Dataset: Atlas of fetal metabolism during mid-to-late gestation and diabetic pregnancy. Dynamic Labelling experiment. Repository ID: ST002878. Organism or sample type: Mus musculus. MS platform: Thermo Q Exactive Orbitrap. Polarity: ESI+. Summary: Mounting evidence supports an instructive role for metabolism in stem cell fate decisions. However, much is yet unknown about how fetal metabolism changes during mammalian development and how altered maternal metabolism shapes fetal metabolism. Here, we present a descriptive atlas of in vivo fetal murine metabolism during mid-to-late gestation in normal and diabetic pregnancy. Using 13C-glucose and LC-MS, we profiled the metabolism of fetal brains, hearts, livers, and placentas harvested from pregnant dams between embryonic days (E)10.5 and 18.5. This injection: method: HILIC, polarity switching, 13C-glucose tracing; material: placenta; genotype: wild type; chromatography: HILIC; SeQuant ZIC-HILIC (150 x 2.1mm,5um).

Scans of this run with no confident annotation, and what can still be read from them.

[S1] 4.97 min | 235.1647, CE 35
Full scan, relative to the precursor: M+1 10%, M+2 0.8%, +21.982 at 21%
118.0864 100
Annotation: Ion formula C10H23N2O4+; adduct and structure open. This scan alone may not settle the call. Estimated probability 0.93.
Peak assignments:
118.0864: C5H12NO2+ (C5H11NO2 lost)

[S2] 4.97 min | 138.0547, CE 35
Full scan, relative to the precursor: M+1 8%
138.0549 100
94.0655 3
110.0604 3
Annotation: Ion formula C7H8NO2+; adduct and structure open. This scan alone may not settle the call. Estimated probability 0.98.
Peak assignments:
94.0655: C6H8N+ (CO2 lost)
110.0604: C6H8NO+ (CO lost)
138.0549: C7H8NO2+ precursor

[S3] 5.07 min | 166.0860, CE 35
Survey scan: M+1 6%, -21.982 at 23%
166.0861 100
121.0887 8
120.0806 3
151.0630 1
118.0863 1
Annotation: Likely formula C9H11NO2 ([M+H]+, ion C9H12NO2+). Likely class: Pyridines and derivatives. Estimated probability 0.82.
Structure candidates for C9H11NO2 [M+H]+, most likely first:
22% CC1=CC(=NO)C(C)=C(C)C1=O
78% not listed
Peak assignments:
120.0806: C8H10N+ (CH2O2 lost)
121.0887: C8H11N+•
151.0630: C8H9NO2+•
166.0861: C9H12NO2+ precursor

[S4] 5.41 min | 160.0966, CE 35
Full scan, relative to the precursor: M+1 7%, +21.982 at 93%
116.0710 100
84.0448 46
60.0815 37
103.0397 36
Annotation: Likely formula C7H13NO3 ([M+H]+, ion C7H14NO3+). Estimated probability 0.85.
Peak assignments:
60.0815: C3H10N+ (C4H4O3 lost)
84.0448: C4H6NO+ (C3H8O2 lost)
103.0397: C4H7O3+ (C3H7N lost)
116.0710: C5H10NO2+ (C2H4O lost)

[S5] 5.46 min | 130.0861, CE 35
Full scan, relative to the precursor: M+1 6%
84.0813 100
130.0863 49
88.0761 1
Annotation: Likely formula C6H11NO2 ([M+H]+, ion C6H12NO2+). Estimated probability 0.81.
Structure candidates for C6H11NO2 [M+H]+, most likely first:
11% cycloleucine, NC1(C(=O)O)CCCC1
3% Pipecolic acid, O=C(O)C1CCCCN1
86% not listed
Peak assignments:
84.0813: C5H10N+ (CH2O2 lost)
130.0863: C6H12NO2+ precursor

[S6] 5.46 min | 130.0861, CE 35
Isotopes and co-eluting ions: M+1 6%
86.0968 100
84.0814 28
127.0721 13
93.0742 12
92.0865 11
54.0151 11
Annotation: Likely formula C6H11NO2 ([M+H]+, ion C6H12NO2+). Estimated probability 0.70.
Peak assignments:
84.0814: C5H10N+ (CH2O2 lost)
86.0968: C5H12N+ (CO2 lost)

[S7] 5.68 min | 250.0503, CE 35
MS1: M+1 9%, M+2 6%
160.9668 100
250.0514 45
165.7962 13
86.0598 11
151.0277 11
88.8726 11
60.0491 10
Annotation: Likely inorganic or metal-containing ion. Estimated probability 0.65.

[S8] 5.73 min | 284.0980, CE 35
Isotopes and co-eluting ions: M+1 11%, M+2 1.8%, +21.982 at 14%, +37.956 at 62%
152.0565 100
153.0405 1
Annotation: [M+H]+ of C10H13N5O5; a weak lead is Guanosine, Nc1nc2c(ncn2C2OC(CO)C(O)C2O)c(=O)[nH]1 or something close to it. Likely class: Purine nucleosides. Estimated probability 0.57.
Structure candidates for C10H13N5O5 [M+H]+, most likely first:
21% Guanosine, Nc1nc2c(ncn2C2OC(CO)C(O)C2O)c(=O)[nH]1
79% not listed
Peak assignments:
152.0565: C5H6N5O+ (C5H8O4 lost)

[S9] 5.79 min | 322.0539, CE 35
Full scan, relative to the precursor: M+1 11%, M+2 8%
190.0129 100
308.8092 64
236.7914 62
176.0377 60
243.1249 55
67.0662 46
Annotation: Ion formula C10H13KN5O5+; adduct and structure open. This ion alone may not settle the call. Much of the strong signal is not assigned to this ion.

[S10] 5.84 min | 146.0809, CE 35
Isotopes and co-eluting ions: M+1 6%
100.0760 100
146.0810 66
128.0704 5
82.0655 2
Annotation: Likely formula C6H11NO3 ([M+H]+, ion C6H12NO3+). Likely class: Carboxylic acids and derivatives. Estimated probability 0.75.
Structure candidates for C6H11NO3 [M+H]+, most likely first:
11% O=C(O)C1CCC(O)CN1
6% N-(2-Carboxymethyl)-morpholine, O=C(O)CN1CCOCC1
4% N-butyrylglycine, CCCC(=O)NCC(=O)O
3% 5-hydroxy-1-methylpyrrolidine-2-carboxylic acid, CN1C(O)CCC1C(=O)O
76% not listed
Peak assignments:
100.0760: C5H10NO+ (CH2O2 lost)
128.0704: C6H10NO2+ (H2O lost)
146.0810: C6H12NO3+ precursor

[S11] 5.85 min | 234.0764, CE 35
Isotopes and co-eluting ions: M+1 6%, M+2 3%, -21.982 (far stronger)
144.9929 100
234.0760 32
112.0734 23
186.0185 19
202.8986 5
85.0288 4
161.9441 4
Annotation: Tentatively C[N+](C)(CCO)CCCS(=O)(=O)[O-] (C7H17NO4S, [M+Na]+). Likely class: Organic sulfonic acids and derivatives. Estimated probability 0.52.
Structure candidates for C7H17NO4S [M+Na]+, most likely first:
52% C[N+](C)(CCO)CCCS(=O)(=O)[O-]
48% not listed
Peak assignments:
85.0288: C4H5O2+ (C3H12NNaO2S lost)
112.0734: C4H11NNaO+ (C3H6O3S lost)
144.9929: C3H6NaO3S+ (C4H11NO lost)
234.0760: C7H17NNaO4S+ precursor

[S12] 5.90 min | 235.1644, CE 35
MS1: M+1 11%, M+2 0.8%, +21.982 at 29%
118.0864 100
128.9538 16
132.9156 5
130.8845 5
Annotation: Tentative composition C10H23N2O4+. Estimated probability 0.72.
Peak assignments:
118.0864: C5H12NO2+ (C5H11NO2 lost)

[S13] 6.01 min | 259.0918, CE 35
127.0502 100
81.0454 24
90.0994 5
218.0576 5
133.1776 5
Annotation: Likely formula C10H14N2O6 ([M+H]+, ion C10H15N2O6+). Estimated probability 0.77.
Structure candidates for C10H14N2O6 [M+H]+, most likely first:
30% 5-Methyluridine, Cc1cn(C2OC(CO)C(O)C2O)c(=O)[nH]c1=O
4% Imidazoleacetic acid riboside, O=C(O)Cc1cn(C2OC(CO)C(O)C2O)cn1
4% 3-Methyluridine, Cn1c(=O)ccn(C2OC(CO)C(O)C2O)c1=O
62% not listed
Peak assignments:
81.0454: C4H5N2+ (C6H10O6 lost)
127.0502: C5H7N2O2+ (C5H8O4 lost)

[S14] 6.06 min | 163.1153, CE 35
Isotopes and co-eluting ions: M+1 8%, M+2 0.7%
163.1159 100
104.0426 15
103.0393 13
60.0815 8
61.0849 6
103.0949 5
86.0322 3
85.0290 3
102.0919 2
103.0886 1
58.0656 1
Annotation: Ion formula C7H16NO3+; adduct and structure open. The selected precursor is its M+1 isotope peak.

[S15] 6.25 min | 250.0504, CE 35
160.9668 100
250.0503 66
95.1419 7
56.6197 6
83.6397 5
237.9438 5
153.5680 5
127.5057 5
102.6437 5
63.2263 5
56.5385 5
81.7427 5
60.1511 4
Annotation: Tentative composition C7H17KNO4S+. This ion alone may not settle the call. Estimated probability 0.84.
Peak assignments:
160.9668: C3H6KO3S+ (C4H11NO lost)
250.0503: C7H17KNO4S+ precursor

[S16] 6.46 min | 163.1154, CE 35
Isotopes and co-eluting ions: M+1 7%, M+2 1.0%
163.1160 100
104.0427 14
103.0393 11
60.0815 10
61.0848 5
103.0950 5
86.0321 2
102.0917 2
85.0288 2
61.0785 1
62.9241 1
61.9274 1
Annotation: Ion formula C7H16NO3+; adduct and structure open. The selected precursor is its M+1 isotope peak.
